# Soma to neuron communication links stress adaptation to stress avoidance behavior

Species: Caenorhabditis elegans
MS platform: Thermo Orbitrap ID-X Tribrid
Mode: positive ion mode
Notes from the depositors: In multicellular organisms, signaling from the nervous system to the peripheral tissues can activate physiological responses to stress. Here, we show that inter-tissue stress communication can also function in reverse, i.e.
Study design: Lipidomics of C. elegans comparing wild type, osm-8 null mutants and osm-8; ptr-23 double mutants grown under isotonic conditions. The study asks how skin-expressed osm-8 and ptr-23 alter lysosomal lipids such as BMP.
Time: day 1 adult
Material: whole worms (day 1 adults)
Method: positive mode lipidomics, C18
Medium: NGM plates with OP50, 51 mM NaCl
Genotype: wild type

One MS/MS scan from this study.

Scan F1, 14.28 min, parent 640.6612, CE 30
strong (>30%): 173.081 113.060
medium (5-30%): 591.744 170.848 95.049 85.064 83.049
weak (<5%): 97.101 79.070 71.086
Low-mass fragments fit 173.081 C8H13O4+, 113.060 C6H9O2+, 95.049 C6H7O+, 85.064 C5H9O+, 83.049 C5H7O+.
